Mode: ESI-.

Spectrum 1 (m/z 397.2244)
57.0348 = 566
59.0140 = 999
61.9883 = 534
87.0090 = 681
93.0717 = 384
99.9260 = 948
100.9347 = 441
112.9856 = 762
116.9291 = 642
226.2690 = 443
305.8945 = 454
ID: Tentative composition C21H33O7-. A better scan would help confirm this. The spectrum may be mixed. Elutes at 138 s. CE 28.

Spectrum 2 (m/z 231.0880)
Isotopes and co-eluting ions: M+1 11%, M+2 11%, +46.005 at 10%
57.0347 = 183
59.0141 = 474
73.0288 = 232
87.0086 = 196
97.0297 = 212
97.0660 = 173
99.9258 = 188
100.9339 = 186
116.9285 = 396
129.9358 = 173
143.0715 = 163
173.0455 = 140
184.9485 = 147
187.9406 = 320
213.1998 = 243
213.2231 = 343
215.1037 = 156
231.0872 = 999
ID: Tentative composition C10H15O6-. Elutes at 148 s. CE 28.

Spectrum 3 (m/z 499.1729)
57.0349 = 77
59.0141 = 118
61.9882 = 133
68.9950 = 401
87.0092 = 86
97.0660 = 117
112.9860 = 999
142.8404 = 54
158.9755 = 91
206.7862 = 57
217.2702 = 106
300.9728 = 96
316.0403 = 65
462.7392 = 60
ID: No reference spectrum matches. Formula: undetermined. By mass alone: 97.0660 C6H9O-, 87.0092 C3H3O3-, 59.0141 C2H3O2-, 57.0349 C3H5O-. The spectrum may be mixed. Elutes at 148 s. CE 28.

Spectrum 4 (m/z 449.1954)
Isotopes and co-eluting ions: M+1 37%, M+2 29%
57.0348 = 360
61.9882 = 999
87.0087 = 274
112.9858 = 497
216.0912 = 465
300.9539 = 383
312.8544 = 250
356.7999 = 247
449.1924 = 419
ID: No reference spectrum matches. Formula: undetermined. By mass alone: 87.0087 C3H3O3-, 57.0348 C3H5O-. Elutes at 149 s. CE 28.

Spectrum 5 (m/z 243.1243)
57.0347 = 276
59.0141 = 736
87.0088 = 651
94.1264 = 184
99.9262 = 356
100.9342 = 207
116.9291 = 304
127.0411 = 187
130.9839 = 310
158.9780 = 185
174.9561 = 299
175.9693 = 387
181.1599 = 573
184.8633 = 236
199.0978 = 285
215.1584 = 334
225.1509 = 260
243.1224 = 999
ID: Tentative composition C12H19O5-. The spectrum may be mixed. Elutes at 149 s. CE 28.

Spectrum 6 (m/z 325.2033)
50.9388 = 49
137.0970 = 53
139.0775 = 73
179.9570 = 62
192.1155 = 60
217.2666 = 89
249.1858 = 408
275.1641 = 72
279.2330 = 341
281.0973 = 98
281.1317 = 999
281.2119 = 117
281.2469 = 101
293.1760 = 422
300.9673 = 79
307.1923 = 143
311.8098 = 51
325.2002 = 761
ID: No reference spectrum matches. Formula: undetermined. Neutral losses: CH4O to 293.1760. The spectrum may be mixed. Elutes at 150 s. CE 28.

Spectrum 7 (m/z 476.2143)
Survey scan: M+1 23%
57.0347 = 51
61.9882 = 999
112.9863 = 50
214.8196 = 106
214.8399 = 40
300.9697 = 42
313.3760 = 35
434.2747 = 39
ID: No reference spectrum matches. Ranked ion formulas (unconfirmed): C21H34NO11-, score 0.83. By mass alone: 57.0347 C3H5O-. Elutes at 155 s. CE 28.

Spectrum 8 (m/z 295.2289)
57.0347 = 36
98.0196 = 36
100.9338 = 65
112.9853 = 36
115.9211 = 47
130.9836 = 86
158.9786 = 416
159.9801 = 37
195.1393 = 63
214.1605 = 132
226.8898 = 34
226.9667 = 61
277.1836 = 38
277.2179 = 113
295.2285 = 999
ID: Tentative composition C18H31O3-. Another ion of the same compound would help confirm this. The spectrum may be mixed. Elutes at 160 s. CE 28.

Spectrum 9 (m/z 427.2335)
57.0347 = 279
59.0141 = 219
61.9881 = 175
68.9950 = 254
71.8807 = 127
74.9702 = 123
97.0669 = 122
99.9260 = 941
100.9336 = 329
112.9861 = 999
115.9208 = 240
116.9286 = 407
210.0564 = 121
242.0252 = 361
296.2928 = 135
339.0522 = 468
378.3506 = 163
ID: Tentative composition C20H34F3O6-. Another ion of the same compound would help confirm this. Some main peaks are unassigned, so the spectrum may be mixed. The spectrum may be mixed. Elutes at 161 s. CE 28.

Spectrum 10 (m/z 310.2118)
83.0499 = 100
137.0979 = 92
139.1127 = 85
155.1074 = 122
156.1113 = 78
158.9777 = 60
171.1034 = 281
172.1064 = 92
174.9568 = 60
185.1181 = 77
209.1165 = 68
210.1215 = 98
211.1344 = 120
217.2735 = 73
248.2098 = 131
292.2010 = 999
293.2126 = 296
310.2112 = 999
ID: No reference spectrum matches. Formula: undetermined. Neutral losses: H2O to 292.2010. By mass alone: 171.1034 C9H15O3-. Elutes at 162 s. CE 28.

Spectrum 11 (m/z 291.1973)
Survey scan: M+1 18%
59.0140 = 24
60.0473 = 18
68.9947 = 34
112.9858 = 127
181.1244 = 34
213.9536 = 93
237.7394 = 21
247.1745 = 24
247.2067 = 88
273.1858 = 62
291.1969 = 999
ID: Tentative composition C18H27O3-. Elutes at 162 s. CE 28.

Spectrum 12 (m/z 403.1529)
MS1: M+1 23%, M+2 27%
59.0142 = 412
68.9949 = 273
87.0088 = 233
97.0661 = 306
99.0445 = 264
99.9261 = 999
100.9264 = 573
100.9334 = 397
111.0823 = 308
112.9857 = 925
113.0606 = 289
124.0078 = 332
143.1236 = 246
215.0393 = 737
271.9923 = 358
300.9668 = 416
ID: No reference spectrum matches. Formula: undetermined. By mass alone: 111.0823 C7H11O-, 97.0661 C6H9O-, 87.0088 C3H3O3-, 59.0142 C2H3O2-. Elutes at 162 s. CE 28.

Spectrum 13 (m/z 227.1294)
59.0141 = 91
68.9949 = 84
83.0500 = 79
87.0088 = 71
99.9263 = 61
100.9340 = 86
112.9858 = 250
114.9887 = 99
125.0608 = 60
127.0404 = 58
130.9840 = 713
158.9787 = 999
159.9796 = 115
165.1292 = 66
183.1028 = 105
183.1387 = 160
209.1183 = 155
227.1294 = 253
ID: C12H19O4-; most likely C12H20O4 as [M-H]-. No structure assigned. Some main peaks are unassigned, so the spectrum may be mixed. The spectrum may be mixed. Elutes at 163 s. CE 28.

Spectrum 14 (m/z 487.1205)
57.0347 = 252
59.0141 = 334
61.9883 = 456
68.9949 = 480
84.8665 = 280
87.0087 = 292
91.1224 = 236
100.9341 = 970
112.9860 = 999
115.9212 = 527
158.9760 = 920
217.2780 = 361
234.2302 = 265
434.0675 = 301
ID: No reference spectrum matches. Formula: undetermined. By mass alone: 87.0087 C3H3O3-, 59.0141 C2H3O2-, 57.0347 C3H5O-. The spectrum may be mixed. Elutes at 164 s. CE 28.

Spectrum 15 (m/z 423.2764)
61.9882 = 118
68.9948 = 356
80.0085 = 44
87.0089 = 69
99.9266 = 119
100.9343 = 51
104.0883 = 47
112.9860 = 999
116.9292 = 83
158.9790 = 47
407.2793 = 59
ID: Tentative composition C24H39O6-. Some main peaks are unassigned, so the spectrum may be mixed. The spectrum may be mixed. Elutes at 167 s. CE 28.

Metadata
Sample origin: Mus musculus
Instrument: Thermo Q Exactive HF hybrid Orbitrap
Medium: standard chow diet
Material: liver
Study: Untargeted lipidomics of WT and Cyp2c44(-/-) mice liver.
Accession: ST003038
